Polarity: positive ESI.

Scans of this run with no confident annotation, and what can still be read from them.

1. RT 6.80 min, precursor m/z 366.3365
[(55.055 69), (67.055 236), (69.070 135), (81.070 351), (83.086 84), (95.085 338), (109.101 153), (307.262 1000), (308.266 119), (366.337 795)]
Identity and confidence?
A weak lead: FA 18:2 ester of choline, C23H44NO2, [M]+.
Fragment ions: 366.337 C23H44NO2+ (precursor); 307.262 C20H35O2+ (C3H9N lost); 109.101 C8H13+; 95.085 C7H11+; 83.086 C6H11+; 81.070 C6H9+; 69.070 C5H9+; 67.055 C5H7+; 55.055 C4H7+

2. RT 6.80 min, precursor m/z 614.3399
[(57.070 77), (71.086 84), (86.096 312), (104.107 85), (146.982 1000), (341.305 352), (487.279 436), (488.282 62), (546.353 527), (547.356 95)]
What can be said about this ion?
Low-mass fragments fit 104.107 C5H14NO+, 86.096 C5H12N+, 71.086 C5H11+, 57.070 C4H9+. No formula scored well. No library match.

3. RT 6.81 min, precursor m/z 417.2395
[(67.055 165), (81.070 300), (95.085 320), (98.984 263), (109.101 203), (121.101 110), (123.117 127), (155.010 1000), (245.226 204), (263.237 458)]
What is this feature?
Ion formula probably C21H38O6P+.
Chance of each structure for C21H37O6P [M+H]+: 43% CPA(18:2(9Z,12Z)/0:0), CCCCCC=CCC=CCCCCCCCC(=O)OCC1COP(=O)(O)O1; 57% something else
Fragment ions: 263.237 C18H31O+ (C3H7O5P lost); 245.226 C18H29+ (C3H9O6P lost); 155.010 C3H8O5P+; 123.117 C9H15+; 121.101 C9H13+; 109.101 C8H13+; 98.984 H4O4P+; 95.085 C7H11+; 81.070 C6H9+; 67.055 C5H7+

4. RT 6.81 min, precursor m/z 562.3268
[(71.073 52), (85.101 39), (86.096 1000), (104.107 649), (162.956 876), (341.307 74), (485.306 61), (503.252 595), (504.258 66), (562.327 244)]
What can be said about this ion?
Probably LPC 18:0, C26H54NO7P, as [M+K]+.
Fragment ions: 562.327 C26H54KNO7P+ (precursor); 503.252 C23H45KO7P+ (C3H9N lost); 162.956 C2H5KO4P+; 104.107 C5H14NO+; 86.096 C5H12N+

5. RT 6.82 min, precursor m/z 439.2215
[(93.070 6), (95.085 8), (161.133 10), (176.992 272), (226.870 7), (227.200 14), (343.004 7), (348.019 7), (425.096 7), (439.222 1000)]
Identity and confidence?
Ion formula probably C21H37NaO6P+.
Chance of each structure for C21H37O6P [M+Na]+: 39% CPA(18:2(9Z,12Z)/0:0), CCCCCC=CCC=CCCCCCCCC(=O)OCC1COP(=O)(O)O1; 4% CC=CCC=CCC=CCCCCCCCCC1OCC(COP(=O)(O)O)O1; 57% something else
Fragment ions: 439.222 C21H37NaO6P+ (precursor); 227.200 C14H27O2+; 176.992 C3H7NaO5P+

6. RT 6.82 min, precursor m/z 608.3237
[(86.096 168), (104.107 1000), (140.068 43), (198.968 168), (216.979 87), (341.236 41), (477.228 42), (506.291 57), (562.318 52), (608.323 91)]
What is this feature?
Low-mass fragments fit 104.107 C5H14NO+, 86.096 C5H12N+. No formula scored well. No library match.

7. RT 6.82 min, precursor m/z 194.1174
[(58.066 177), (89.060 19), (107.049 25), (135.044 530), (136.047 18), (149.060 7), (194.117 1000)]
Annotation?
Tentatively (4-carboxyphenyl)methyl-trimethylazanium, C[N+](C)(C)Cc1ccc(C(=O)O)cc1 (C11H16NO2, [M]+).
Chance of each structure for C11H16NO2 [M]+: 58% (4-carboxyphenyl)methyl-trimethylazanium, C[N+](C)(C)Cc1ccc(C(=O)O)cc1; 6% (3-carboxyphenyl)methyl-trimethylazanium, C[N+](C)(C)Cc1cccc(C(=O)O)c1; 36% something else
Fragment ions: 194.117 C11H16NO2+ (precursor); 135.044 C8H7O2+ (C3H9N lost); 107.049 C7H7O+ (C4H9NO lost); 58.066 C3H8N+ (C8H8O2 lost)

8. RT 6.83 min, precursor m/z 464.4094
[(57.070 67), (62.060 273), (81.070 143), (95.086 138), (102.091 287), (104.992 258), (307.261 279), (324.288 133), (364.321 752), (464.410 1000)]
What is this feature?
Likely formula C29H53NO3 ([M+H]+, ion C29H54NO3+).
Chance of each structure for C29H53NO3 [M+H]+: 20% CCCCCC=CCC=CCCCCCCCC(=O)OCCN1C(C)(C)CC(O)CC1(C)C (in silico); 80% something else
Fragment ions: 464.410 C29H54NO3+ (precursor); 364.321 C23H42NO2+ (C6H12O lost); 102.091 C5H12NO+; 95.086 C7H11+; 81.070 C6H9+; 62.060 C2H8NO+; 57.070 C4H9+
